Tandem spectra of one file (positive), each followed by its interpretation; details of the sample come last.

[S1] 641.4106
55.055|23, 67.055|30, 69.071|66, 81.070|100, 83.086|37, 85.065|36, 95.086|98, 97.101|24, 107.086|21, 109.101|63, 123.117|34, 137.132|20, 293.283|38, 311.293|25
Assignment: Tentative composition C31H61O13+. Collision energy 27.5.
Assigned peaks: m/z 55.055 C4H7+ | m/z 67.055 C5H7+ | m/z 69.071 C5H9+ | m/z 81.070 C6H9+ | m/z 83.086 C6H11+ | m/z 85.065 C5H9O+ | m/z 95.086 C7H11+ | m/z 97.101 C7H13+ | m/z 107.086 C8H11+ | m/z 109.101 C8H13+ | m/z 123.117 C9H15+ | m/z 137.132 C10H17+ | m/z 293.283 C20H37O+

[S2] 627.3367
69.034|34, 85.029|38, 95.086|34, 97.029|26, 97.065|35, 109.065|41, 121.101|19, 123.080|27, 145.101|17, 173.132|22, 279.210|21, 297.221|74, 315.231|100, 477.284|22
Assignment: Ion C32H51O12+, likely [M+H]+ of C32H50O12; structure open. Class: Steroids and steroid derivatives. Collision energy 27.5.
Assigned peaks: m/z 69.034 C4H5O+ | m/z 85.029 C4H5O2+ | m/z 95.086 C7H11+ | m/z 97.029 C5H5O2+ | m/z 97.065 C6H9O+ | m/z 109.065 C7H9O+ | m/z 121.101 C9H13+ | m/z 123.080 C8H11O+ | m/z 145.101 C11H13+ | m/z 173.132 C13H17+ | m/z 297.221 C21H29O+ | m/z 315.231 C21H31O2+ | m/z 477.284 C27H41O7+

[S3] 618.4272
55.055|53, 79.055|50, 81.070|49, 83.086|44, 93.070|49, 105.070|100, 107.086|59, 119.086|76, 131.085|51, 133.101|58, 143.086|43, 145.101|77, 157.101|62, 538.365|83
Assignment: Fragments with one fitting formula: 157.101 C12H13+, 145.101 C11H13+, 143.086 C11H11+, 133.101 C10H13+, 131.085 C10H11+, 119.086 C9H11+, 107.086 C8H11+, 105.070 C8H9+, 93.070 C7H9+, 83.086 C6H11+, 81.070 C6H9+, 79.055 C6H7+. Collision energy 27.5.

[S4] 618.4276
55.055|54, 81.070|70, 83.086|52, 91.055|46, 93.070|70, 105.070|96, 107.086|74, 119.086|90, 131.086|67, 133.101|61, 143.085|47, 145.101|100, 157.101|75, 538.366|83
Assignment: Fragments with one fitting formula: 157.101 C12H13+, 145.101 C11H13+, 143.085 C11H11+, 133.101 C10H13+, 131.086 C10H11+, 119.086 C9H11+, 107.086 C8H11+, 105.070 C8H9+, 93.070 C7H9+, 91.055 C7H7+, 83.086 C6H11+, 81.070 C6H9+. Often a marker: 91.055 (benzyl or tropylium); isomers are possible. Collision energy 27.5.

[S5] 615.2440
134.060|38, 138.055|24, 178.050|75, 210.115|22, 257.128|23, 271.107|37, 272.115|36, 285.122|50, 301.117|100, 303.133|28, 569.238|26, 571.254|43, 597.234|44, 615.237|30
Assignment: Ion C33H35N4O8+, likely [M+H]+ of C33H34N4O8; structure open. Class: Tetrapyrroles and derivatives. Collision energy 27.5.
Assigned peaks: m/z 134.060 C8H8NO+ | m/z 138.055 C7H8NO2+ | m/z 178.050 C9H8NO3+ | m/z 210.115 C14H14N2+• | m/z 271.107 C15H15N2O3+ | m/z 272.115 C15H16N2O3+• | m/z 301.117 C16H17N2O4+ | m/z 303.133 C16H19N2O4+ | m/z 569.238 C32H33N4O6+ | m/z 571.254 C32H35N4O6+ | m/z 597.234 C33H33N4O7+

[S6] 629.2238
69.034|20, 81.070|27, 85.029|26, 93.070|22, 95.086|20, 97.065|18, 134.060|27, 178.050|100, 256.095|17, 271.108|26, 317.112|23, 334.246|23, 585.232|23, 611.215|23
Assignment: Neutral losses: H2O to 611.215. Fragments with one fitting formula: 134.060 C8H8NO+, 97.065 C6H9O+, 95.086 C7H11+, 93.070 C7H9+, 85.029 C4H5O2+, 81.070 C6H9+. Tentative formulas, best first: C30H39ClN2NaO9+ 0.14. Collision energy 27.5.

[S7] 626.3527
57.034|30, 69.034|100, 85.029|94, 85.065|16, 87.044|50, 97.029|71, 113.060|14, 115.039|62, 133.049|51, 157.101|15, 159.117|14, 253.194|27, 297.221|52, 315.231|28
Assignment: Ion C32H52NO11+, likely [M+NH4]+ of C32H48O11; structure open. Collision energy 27.5.
Assigned peaks: m/z 57.034 C3H5O+ | m/z 69.034 C4H5O+ | m/z 85.029 C4H5O2+ | m/z 85.065 C5H9O+ | m/z 87.044 C4H7O2+ | m/z 97.029 C5H5O2+ | m/z 113.060 C6H9O2+ | m/z 115.039 C5H7O3+ | m/z 133.049 C5H9O4+ | m/z 157.101 C12H13+ | m/z 159.117 C12H15+ | m/z 253.194 C19H25+ | m/z 297.221 C21H29O+ | m/z 315.231 C21H31O2+

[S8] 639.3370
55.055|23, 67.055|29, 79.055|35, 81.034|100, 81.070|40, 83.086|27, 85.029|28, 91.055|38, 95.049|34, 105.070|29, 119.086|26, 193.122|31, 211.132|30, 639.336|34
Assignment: Tentative composition C33H51O12+. Collision energy 27.5.
Assigned peaks: m/z 55.055 C4H7+ | m/z 67.055 C5H7+ | m/z 79.055 C6H7+ | m/z 81.034 C5H5O+ | m/z 81.070 C6H9+ | m/z 83.086 C6H11+ | m/z 85.029 C4H5O2+ | m/z 91.055 C7H7+ | m/z 95.049 C6H7O+ | m/z 105.070 C8H9+ | m/z 119.086 C9H11+ | m/z 193.122 C12H17O2+ | m/z 211.132 C12H19O3+ | m/z 639.336 C33H51O12+ precursor

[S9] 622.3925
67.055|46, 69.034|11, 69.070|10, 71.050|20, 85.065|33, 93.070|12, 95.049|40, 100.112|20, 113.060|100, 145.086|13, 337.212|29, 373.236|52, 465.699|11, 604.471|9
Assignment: Fragments with one fitting formula: 145.086 C7H13O3+, 113.060 C6H9O2+, 100.112 C6H14N+, 95.049 C6H7O+, 93.070 C7H9+, 85.065 C5H9O+, 71.050 C4H7O+, 69.070 C5H9+, 69.034 C4H5O+. Collision energy 27.5.

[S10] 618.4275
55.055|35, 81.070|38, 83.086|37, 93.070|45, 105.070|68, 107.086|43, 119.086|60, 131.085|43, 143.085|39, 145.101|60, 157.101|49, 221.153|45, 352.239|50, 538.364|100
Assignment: Fragments with one fitting formula: 157.101 C12H13+, 145.101 C11H13+, 143.085 C11H11+, 131.085 C10H11+, 119.086 C9H11+, 107.086 C8H11+, 105.070 C8H9+, 93.070 C7H9+, 83.086 C6H11+, 81.070 C6H9+. Collision energy 27.5.

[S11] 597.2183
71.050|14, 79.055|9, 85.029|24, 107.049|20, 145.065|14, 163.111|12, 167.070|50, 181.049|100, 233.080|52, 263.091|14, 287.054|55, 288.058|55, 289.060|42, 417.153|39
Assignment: Fragments with one fitting formula: 107.049 C7H7O+, 85.029 C4H5O2+, 79.055 C6H7+, 71.050 C4H7O+. Collision energy 27.5.

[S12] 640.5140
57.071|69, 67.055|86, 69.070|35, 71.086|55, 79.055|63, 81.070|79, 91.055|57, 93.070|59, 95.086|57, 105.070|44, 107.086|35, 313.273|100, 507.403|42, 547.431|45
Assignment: Ion C37H70NO7+, likely [M+NH4]+ of C37H66O7; structure open. Collision energy 27.5.
Assigned peaks: m/z 57.071 C4H9+ | m/z 67.055 C5H7+ | m/z 69.070 C5H9+ | m/z 71.086 C5H11+ | m/z 79.055 C6H7+ | m/z 81.070 C6H9+ | m/z 91.055 C7H7+ | m/z 93.070 C7H9+ | m/z 95.086 C7H11+ | m/z 105.070 C8H9+ | m/z 107.086 C8H11+ | m/z 313.273 C19H37O3+ | m/z 507.403 C31H55O5+

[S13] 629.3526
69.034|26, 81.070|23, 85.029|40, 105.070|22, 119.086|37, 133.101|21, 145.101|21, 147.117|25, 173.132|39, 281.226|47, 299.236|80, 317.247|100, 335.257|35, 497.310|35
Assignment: Ion C32H53O12+, likely [M+H]+ of C32H52O12; structure open. Collision energy 27.5.
Assigned peaks: m/z 69.034 C4H5O+ | m/z 81.070 C6H9+ | m/z 85.029 C4H5O2+ | m/z 105.070 C8H9+ | m/z 119.086 C9H11+ | m/z 133.101 C10H13+ | m/z 145.101 C11H13+ | m/z 147.117 C11H15+ | m/z 173.132 C13H17+ | m/z 281.226 C21H29+ | m/z 299.236 C21H31O+ | m/z 317.247 C21H33O2+ | m/z 497.310 C27H45O8+

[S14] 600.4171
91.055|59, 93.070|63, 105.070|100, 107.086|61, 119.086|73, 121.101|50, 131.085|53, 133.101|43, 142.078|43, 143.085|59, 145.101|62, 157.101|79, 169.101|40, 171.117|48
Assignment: Fragments with one fitting formula: 171.117 C13H15+, 169.101 C13H13+, 157.101 C12H13+, 145.101 C11H13+, 143.085 C11H11+, 133.101 C10H13+, 131.085 C10H11+, 121.101 C9H13+, 119.086 C9H11+, 107.086 C8H11+, 105.070 C8H9+, 93.070 C7H9+, 91.055 C7H7+. Often a marker: 91.055 (benzyl or tropylium); isomers are possible. Collision energy 27.5.

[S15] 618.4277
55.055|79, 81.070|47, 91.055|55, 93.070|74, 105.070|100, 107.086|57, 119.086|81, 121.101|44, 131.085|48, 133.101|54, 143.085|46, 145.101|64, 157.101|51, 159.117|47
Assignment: Fragments with one fitting formula: 159.117 C12H15+, 157.101 C12H13+, 145.101 C11H13+, 143.085 C11H11+, 133.101 C10H13+, 131.085 C10H11+, 121.101 C9H13+, 119.086 C9H11+, 107.086 C8H11+, 105.070 C8H9+, 93.070 C7H9+, 91.055 C7H7+, 81.070 C6H9+. Often a marker: 91.055 (benzyl or tropylium); isomers are possible. Collision energy 27.5.

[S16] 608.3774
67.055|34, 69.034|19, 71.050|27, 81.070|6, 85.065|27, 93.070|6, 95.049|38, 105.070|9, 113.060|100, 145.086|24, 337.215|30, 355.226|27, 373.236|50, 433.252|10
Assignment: Fragments with one fitting formula: 145.086 C7H13O3+, 113.060 C6H9O2+, 105.070 C8H9+, 95.049 C6H7O+, 93.070 C7H9+, 85.065 C5H9O+, 81.070 C6H9+, 69.034 C4H5O+. Collision energy 27.5.

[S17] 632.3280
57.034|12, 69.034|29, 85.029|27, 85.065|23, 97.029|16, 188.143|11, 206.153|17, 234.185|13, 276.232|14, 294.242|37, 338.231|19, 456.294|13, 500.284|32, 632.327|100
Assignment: Tentative composition C30H50NO13+. Collision energy 27.5.
Assigned peaks: m/z 57.034 C3H5O+ | m/z 69.034 C4H5O+ | m/z 85.029 C4H5O2+ | m/z 85.065 C5H9O+ | m/z 97.029 C5H5O2+ | m/z 188.143 C13H18N+ | m/z 206.153 C13H20NO+ | m/z 234.185 C15H24NO+ | m/z 276.232 C18H30NO+ | m/z 294.242 C18H32NO2+ | m/z 500.284 C25H42NO9+ | m/z 632.327 C30H50NO13+ precursor

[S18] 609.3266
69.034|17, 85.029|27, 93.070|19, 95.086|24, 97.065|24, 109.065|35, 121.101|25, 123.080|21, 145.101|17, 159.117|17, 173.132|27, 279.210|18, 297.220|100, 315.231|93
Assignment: Ion C32H49O11+, likely [M+H]+ of C32H48O11; structure open. Collision energy 27.5.
Assigned peaks: m/z 69.034 C4H5O+ | m/z 85.029 C4H5O2+ | m/z 93.070 C7H9+ | m/z 95.086 C7H11+ | m/z 97.065 C6H9O+ | m/z 109.065 C7H9O+ | m/z 121.101 C9H13+ | m/z 123.080 C8H11O+ | m/z 145.101 C11H13+ | m/z 159.117 C12H15+ | m/z 173.132 C13H17+ | m/z 315.231 C21H31O2+

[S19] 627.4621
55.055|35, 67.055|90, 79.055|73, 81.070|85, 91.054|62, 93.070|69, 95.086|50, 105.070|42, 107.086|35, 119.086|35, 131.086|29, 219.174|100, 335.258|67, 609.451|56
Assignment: Tentative composition C39H63O6+. Collision energy 27.5.
Assigned peaks: m/z 55.055 C4H7+ | m/z 67.055 C5H7+ | m/z 79.055 C6H7+ | m/z 81.070 C6H9+ | m/z 91.054 C7H7+ | m/z 93.070 C7H9+ | m/z 95.086 C7H11+ | m/z 105.070 C8H9+ | m/z 107.086 C8H11+ | m/z 119.086 C9H11+ | m/z 131.086 C10H11+ | m/z 219.174 C15H23O+ | m/z 335.258 C21H35O3+ | m/z 609.451 C39H61O5+

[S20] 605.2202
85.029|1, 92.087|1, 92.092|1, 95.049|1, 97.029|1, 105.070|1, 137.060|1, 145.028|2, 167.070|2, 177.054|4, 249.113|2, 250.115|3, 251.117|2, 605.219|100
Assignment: Tentative composition C28H38NaO13+. Collision energy 27.5.
Assigned peaks: m/z 85.029 C4H5O2+ | m/z 95.049 C6H7O+ | m/z 97.029 C5H5O2+ | m/z 105.070 C8H9+ | m/z 137.060 C8H9O2+ | m/z 145.028 C9H5O2+ | m/z 167.070 C9H11O3+ | m/z 177.054 C10H9O3+ | m/z 249.113 C14H17O4+ | m/z 605.219 C28H38NaO13+ precursor

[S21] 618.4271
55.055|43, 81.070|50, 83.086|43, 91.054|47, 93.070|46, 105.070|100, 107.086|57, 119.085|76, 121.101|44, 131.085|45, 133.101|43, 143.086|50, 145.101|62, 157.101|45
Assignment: Fragments with one fitting formula: 157.101 C12H13+, 145.101 C11H13+, 143.086 C11H11+, 133.101 C10H13+, 131.085 C10H11+, 121.101 C9H13+, 119.085 C9H11+, 107.086 C8H11+, 105.070 C8H9+, 93.070 C7H9+, 91.054 C7H7+, 83.086 C6H11+, 81.070 C6H9+. Often a marker: 91.054 (benzyl or tropylium); isomers are possible. Tentative formulas, best first: C36H61NO5P+ 0.10. Collision energy 27.5.

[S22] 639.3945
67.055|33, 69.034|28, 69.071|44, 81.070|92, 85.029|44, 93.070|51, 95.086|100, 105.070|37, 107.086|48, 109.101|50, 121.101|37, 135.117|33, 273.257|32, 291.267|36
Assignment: Tentative composition C31H59O13+. Collision energy 27.5.
Assigned peaks: m/z 67.055 C5H7+ | m/z 69.034 C4H5O+ | m/z 69.071 C5H9+ | m/z 81.070 C6H9+ | m/z 85.029 C4H5O2+ | m/z 93.070 C7H9+ | m/z 95.086 C7H11+ | m/z 105.070 C8H9+ | m/z 107.086 C8H11+ | m/z 109.101 C8H13+ | m/z 121.101 C9H13+ | m/z 135.117 C10H15+ | m/z 273.257 C20H33+ | m/z 291.267 C20H35O+

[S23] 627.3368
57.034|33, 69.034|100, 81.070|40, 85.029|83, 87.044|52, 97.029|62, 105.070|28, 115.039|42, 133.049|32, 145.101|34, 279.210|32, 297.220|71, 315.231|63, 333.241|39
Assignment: Ion C32H51O12+, likely [M+H]+ of C32H50O12; structure open. Collision energy 27.5.
Assigned peaks: m/z 57.034 C3H5O+ | m/z 69.034 C4H5O+ | m/z 81.070 C6H9+ | m/z 85.029 C4H5O2+ | m/z 87.044 C4H7O2+ | m/z 97.029 C5H5O2+ | m/z 105.070 C8H9+ | m/z 115.039 C5H7O3+ | m/z 133.049 C5H9O4+ | m/z 145.101 C11H13+ | m/z 279.210 C21H27+ | m/z 315.231 C21H31O2+

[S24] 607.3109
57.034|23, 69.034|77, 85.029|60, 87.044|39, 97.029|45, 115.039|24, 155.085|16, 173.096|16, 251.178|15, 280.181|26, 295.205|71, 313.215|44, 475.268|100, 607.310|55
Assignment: Tentative composition C32H47O11+. Collision energy 27.5.
Assigned peaks: m/z 57.034 C3H5O+ | m/z 69.034 C4H5O+ | m/z 85.029 C4H5O2+ | m/z 87.044 C4H7O2+ | m/z 97.029 C5H5O2+ | m/z 115.039 C5H7O3+ | m/z 155.085 C12H11+ | m/z 173.096 C12H13O+ | m/z 295.205 C21H27O+ | m/z 313.215 C21H29O2+ | m/z 475.268 C27H39O7+ | m/z 607.310 C32H47O11+ precursor

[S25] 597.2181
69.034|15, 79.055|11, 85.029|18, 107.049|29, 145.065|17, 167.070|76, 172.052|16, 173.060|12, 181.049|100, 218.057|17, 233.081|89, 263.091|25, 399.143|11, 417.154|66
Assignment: Tentatively COc1cc(C(=O)C2COC(c3cc(OC)c(OC4OC(CO)C(O)C(O)C4O)c(OC)c3)C2CO)cc(OC)c1O or a related isomer (C28H36O14, [M+H]+). Collision energy 27.5.
Assigned peaks: m/z 69.034 C4H5O+ | m/z 79.055 C6H7+ | m/z 85.029 C4H5O2+ | m/z 107.049 C7H7O+ | m/z 145.065 C10H9O+ | m/z 167.070 C9H11O3+ | m/z 172.052 C11H8O2+• | m/z 173.060 C11H9O2+ | m/z 181.049 C9H9O4+ | m/z 218.057 C12H10O4+• | m/z 233.081 C13H13O4+ | m/z 263.091 C14H15O5+ | m/z 399.143 C22H23O7+ | m/z 417.154 C22H25O8+

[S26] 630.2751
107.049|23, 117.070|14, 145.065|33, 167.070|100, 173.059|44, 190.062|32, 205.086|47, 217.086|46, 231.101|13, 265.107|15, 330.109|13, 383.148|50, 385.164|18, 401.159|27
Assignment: Tentatively COc1cc(C(OC)C2COC(c3cc(OC)c(O)c(OC)c3)C2COC2OC(CO)C(O)C(O)C2O)cc(OC)c1O or a related isomer (C29H40O14, [M+NH4]+). Collision energy 27.5.
Assigned peaks: m/z 107.049 C7H7O+ | m/z 117.070 C9H9+ | m/z 145.065 C10H9O+ | m/z 167.070 C9H11O3+ | m/z 173.059 C11H9O2+ | m/z 190.062 C11H10O3+• | m/z 205.086 C12H13O3+ | m/z 217.086 C13H13O3+ | m/z 231.101 C14H15O3+ | m/z 265.107 C14H17O5+ | m/z 330.109 C18H18O6+•
Candidates for C29H40O14 [M+NH4]+, with the chance of each: COc1cc(C(OC)C2COC(c3cc(OC)c(O)c(OC)c3)C2COC2OC(CO)C(O)C(O)C2O)cc(OC)c1O 0.41 | COc1cc(C2OCC(C(OC)c3cc(OC)c(OC4OC(CO)C(O)C(O)C4O)c(OC)c3)C2CO)cc(OC)c1O (in silico) 0.04 | not listed 0.55

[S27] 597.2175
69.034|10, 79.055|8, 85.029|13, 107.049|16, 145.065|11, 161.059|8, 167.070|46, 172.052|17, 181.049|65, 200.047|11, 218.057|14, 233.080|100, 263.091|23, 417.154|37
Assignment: Tentatively COc1cc(C(=O)C2COC(c3cc(OC)c(OC4OC(CO)C(O)C(O)C4O)c(OC)c3)C2CO)cc(OC)c1O or a related isomer (C28H36O14, [M+H]+). Class: Lignan glycosides. Collision energy 27.5.
Assigned peaks: m/z 69.034 C4H5O+ | m/z 79.055 C6H7+ | m/z 85.029 C4H5O2+ | m/z 107.049 C7H7O+ | m/z 145.065 C10H9O+ | m/z 161.059 C10H9O2+ | m/z 167.070 C9H11O3+ | m/z 172.052 C11H8O2+• | m/z 181.049 C9H9O4+ | m/z 200.047 C12H8O3+• | m/z 218.057 C12H10O4+• | m/z 233.080 C13H13O4+ | m/z 263.091 C14H15O5+ | m/z 417.154 C22H25O8+

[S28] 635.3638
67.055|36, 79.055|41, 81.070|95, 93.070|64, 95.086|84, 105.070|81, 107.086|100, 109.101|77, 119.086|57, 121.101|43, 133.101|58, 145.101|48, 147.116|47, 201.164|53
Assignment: Tentative composition C31H55O13+. Collision energy 27.5.
Assigned peaks: m/z 67.055 C5H7+ | m/z 79.055 C6H7+ | m/z 81.070 C6H9+ | m/z 93.070 C7H9+ | m/z 95.086 C7H11+ | m/z 105.070 C8H9+ | m/z 107.086 C8H11+ | m/z 109.101 C8H13+ | m/z 119.086 C9H11+ | m/z 121.101 C9H13+ | m/z 133.101 C10H13+ | m/z 145.101 C11H13+ | m/z 147.116 C11H15+ | m/z 201.164 C15H21+

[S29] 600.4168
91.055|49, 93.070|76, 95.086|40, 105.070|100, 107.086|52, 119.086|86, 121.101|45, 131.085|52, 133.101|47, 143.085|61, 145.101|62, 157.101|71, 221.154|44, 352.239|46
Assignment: Fragments with one fitting formula: 157.101 C12H13+, 145.101 C11H13+, 143.085 C11H11+, 133.101 C10H13+, 131.085 C10H11+, 121.101 C9H13+, 119.086 C9H11+, 107.086 C8H11+, 105.070 C8H9+, 95.086 C7H11+, 93.070 C7H9+, 91.055 C7H7+. Often a marker: 91.055 (benzyl or tropylium); isomers are possible. Tentative formulas, best first: C36H59NO4P+ 0.21. Collision energy 27.5.

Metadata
Organism listed for the study: Crataegus pinnatifida
Mass spectrometer: Q Exactive
Title: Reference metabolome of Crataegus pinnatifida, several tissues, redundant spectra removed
